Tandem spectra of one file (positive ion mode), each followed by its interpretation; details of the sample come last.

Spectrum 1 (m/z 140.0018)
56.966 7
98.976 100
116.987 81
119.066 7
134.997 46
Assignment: Likely inorganic or metal-containing ion. Retention 2209 s.

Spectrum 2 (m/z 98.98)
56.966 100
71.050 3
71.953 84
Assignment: Likely inorganic or metal-containing ion. Retention 2221 s.

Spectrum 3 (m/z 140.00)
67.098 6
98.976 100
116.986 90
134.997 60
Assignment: Likely inorganic or metal-containing ion. Retention 2230 s.

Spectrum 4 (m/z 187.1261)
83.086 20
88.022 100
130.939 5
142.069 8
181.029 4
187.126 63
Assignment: Low-mass fragments fit 83.086 C6H11+. Retention 2233 s.

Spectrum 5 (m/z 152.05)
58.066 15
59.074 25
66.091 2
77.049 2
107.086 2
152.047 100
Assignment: Low-mass fragments fit 58.066 C3H8N+. Retention 2237 s.

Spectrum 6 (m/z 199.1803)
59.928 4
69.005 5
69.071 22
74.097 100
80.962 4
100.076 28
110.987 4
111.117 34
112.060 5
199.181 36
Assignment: Low-mass fragments fit 111.117 C8H15+, 74.097 C4H12N+, 69.071 C5H9+. Retention 2240 s.

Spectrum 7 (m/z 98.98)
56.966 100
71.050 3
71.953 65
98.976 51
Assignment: Likely inorganic or metal-containing ion. Retention 2242 s.

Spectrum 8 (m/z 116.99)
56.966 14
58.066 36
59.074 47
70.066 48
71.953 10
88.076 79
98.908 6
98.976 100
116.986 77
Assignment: Not annotated. Retention 2247 s.

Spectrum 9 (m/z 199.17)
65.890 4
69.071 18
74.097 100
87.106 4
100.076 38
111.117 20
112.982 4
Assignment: Low-mass fragments fit 111.117 C8H15+, 69.071 C5H9+. Retention 2249 s.

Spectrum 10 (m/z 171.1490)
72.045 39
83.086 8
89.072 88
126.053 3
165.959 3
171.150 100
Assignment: Low-mass fragments fit 89.072 C3H9N2O+, 83.086 C6H11+, 72.045 C3H6NO+. Retention 2257 s.

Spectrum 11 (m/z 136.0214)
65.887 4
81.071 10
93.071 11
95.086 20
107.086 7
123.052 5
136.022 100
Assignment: Unknown. Retention 2261 s.

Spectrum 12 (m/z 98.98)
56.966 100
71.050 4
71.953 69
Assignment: Likely inorganic or metal-containing ion. Retention 2263 s.

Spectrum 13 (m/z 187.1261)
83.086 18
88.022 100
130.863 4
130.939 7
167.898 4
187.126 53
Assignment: Low-mass fragments fit 83.086 C6H11+. Retention 2265 s.

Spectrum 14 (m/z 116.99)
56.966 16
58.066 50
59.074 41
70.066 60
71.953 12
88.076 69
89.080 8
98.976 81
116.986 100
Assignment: Unknown. Retention 2268 s.

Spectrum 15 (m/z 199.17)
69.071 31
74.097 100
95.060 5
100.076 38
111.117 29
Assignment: Low-mass fragments fit 111.117 C8H15+, 69.071 C5H9+. Retention 2285 s.

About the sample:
Organism: Mesorhizobium_sp
Acquired on: Q Exactive
Preparation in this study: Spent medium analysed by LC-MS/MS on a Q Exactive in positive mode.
Strain: URHA0056
Material: spent medium
Treatment: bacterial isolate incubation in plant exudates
Method: Q Exactive, positive mode, LC-MS/MS
Data set: Avena isolates exudates uptake
